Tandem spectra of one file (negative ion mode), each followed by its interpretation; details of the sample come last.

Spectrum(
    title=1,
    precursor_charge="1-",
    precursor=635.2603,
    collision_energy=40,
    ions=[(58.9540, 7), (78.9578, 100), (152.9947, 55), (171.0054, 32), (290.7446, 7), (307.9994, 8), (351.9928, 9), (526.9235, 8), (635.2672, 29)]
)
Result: Candidate ion formulas, none certain: C25H49O14P2- (78% of fragment height). RT = 9.5 min

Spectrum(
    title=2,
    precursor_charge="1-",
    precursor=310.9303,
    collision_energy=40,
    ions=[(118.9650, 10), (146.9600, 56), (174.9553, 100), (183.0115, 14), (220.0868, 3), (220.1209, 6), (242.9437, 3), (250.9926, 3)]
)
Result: Likely inorganic or metal-containing ion. Estimated probability 0.80. RT = 9.4 min

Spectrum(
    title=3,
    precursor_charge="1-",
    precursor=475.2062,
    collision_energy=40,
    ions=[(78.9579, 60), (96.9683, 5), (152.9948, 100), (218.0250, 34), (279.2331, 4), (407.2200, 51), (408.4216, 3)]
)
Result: A weak lead: LPA 16:1, C19H37O7P, [M-H+HCOONa]-. This ion alone may not settle the call. Estimated probability 0.59. RT = 9.2 min.
Peaks:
- 78.9579 = O3P-
- 96.9683 = H2O4P-
- 407.2200 = C19H36O7P- (CHNaO2 lost)

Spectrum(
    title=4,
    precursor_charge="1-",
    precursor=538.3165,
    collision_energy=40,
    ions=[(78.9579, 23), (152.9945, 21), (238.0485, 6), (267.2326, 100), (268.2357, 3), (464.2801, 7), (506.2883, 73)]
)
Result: Best ion formula, uncertain: C25H49NO9P-. This ion alone may not settle the call. Estimated probability 0.56. RT = 9.3 min.
Peaks:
- 78.9579 = O3P-
- 152.9945 = C3H6O5P-
- 267.2326 = C17H31O2-
- 506.2883 = C24H45NO8P- (CH4O lost)

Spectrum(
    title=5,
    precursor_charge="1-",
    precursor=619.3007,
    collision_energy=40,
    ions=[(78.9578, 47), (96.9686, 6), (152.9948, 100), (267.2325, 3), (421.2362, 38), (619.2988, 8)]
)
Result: Candidate ion formulas, none certain: C33H48O9P- (81% of fragment height). RT = 9.4 min

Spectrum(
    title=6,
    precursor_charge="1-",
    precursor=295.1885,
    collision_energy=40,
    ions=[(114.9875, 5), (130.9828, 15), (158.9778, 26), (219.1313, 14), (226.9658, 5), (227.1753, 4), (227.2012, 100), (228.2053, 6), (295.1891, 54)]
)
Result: Best ion formula, uncertain: C17H27O4-. Estimated probability 0.56. RT = 9.5 min

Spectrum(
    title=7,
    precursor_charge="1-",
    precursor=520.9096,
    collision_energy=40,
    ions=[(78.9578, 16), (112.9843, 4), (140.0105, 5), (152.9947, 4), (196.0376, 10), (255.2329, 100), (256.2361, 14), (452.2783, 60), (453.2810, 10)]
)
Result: Likely inorganic or metal-containing ion. A better scan would help confirm this. Estimated probability 0.78. The spectrum may be mixed. RT = 9.4 min

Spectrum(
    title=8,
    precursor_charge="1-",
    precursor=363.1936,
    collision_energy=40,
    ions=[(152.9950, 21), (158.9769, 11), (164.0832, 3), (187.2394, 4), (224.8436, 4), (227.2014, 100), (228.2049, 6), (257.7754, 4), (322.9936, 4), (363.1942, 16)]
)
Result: No annotation. RT = 9.2 min

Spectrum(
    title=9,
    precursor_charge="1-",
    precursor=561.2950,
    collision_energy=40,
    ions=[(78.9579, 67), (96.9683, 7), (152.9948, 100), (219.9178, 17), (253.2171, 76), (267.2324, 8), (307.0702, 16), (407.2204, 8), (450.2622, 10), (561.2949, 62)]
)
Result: Ion C26H46N2O9P-, likely [M-H]- of C26H47N2O9P; structure open. Estimated probability 0.74. RT = 9.1 min.
Peaks:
- 78.9579 = O3P-
- 96.9683 = H2O4P-
- 152.9948 = C3H6O5P-
- 253.2171 = C16H29O2-
- 267.2324 = C17H31O2-
- 561.2949 = precursor

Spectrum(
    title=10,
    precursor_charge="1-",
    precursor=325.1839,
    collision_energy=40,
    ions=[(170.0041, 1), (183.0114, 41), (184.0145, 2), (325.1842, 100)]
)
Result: Tentatively 4-dodecan-6-ylbenzenesulfonic acid, CCCCCCC(CCCCC)c1ccc(S(=O)(=O)O)cc1 or a related isomer (C18H30O3S, [M-H]-). Class: Benzene and substituted derivatives. Estimated probability 0.52. RT = 9.3 min.
Peaks:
- 183.0114 = C8H7O3S- (C10H22 lost)
- 325.1842 = precursor
Possible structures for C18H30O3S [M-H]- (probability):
- 4-dodecan-3-ylbenzenesulfonic acid, CCCCCCCCCC(CC)c1ccc(S(=O)(=O)O)cc1 0.30
- 4-dodecan-2-ylbenzenesulfonic acid, CCCCCCCCCCC(C)c1ccc(S(=O)(=O)O)cc1 0.09
- 4-dodecan-6-ylbenzenesulfonic acid, CCCCCCC(CCCCC)c1ccc(S(=O)(=O)O)cc1 0.03
- 4-(4,6,8-trimethylnonan-3-yl)benzenesulfonic acid, CCC(c1ccc(S(=O)(=O)O)cc1)C(C)CC(C)CC(C)C 0.03
- something else 0.55

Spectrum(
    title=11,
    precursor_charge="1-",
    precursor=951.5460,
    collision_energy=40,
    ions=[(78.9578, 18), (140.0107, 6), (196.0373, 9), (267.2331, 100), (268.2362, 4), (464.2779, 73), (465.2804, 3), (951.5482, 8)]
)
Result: The ion is C44H86N2NaO14P2-. This ion alone may not settle the call. RT = 9.3 min

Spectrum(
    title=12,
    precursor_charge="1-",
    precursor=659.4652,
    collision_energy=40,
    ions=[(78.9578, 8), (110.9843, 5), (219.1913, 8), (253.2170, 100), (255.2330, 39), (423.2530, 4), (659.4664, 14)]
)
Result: Ion C36H68O8P-, likely [M-H]- of C36H69O8P; structure open. Class: Glycerophospholipids. Estimated probability 0.99. RT = 9.2 min.
Peaks:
- 78.9578 = O3P-
- 110.9843 = CH4O4P-
- 253.2170 = C16H29O2-
- 659.4664 = precursor
Possible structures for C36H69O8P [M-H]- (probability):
- CCCCC=CCCCCCCCCCC(=O)OC(COC(=O)CCCCCCCCCCCCCCC)COP(=O)(O)OC 0.29
- something else 0.71

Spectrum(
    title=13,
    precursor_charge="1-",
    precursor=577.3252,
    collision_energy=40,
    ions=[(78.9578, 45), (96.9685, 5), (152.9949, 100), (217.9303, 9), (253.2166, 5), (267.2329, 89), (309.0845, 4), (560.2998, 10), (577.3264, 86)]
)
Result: Best ion formula, uncertain: C27H50N2O9P-. Class: Glycerophospholipids. Estimated probability 0.81. RT = 9.2 min.
Peaks:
- 78.9578 = O3P-
- 96.9685 = H2O4P-
- 152.9949 = C3H6O5P-
- 253.2166 = C16H29O2-
- 577.3264 = precursor

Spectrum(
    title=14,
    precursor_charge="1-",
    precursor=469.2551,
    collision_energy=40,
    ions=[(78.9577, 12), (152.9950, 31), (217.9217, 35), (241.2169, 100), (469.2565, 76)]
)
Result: Likely the lipid LPG 15:0 (C21H43O9P, [M-H]-). Estimated probability 0.81. RT = 9.4 min.
Peaks:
- 78.9577 = O3P-
- 152.9950 = C3H6O5P-
- 241.2169 = C15H29O2-
- 469.2565 = precursor

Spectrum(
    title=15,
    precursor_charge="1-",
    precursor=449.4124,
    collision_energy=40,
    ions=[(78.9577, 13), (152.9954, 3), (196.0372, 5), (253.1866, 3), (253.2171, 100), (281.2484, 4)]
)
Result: Candidate ion formulas, none certain: C28H53N2O2- (39% of fragment height). RT = 9.4 min

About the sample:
Organism: Edwardsiella tarda
MS platform: Agilent 6470A
Time: 5 h
Treatment: exogenous L-arginine
Medium: M9 minimal medium
Strain: ATCC 15947
Material: Bacterial cells
This injection: sample source: Wild-type
Title: Impact of Exogenous Arginine Addition on the Bacterial Metabolome
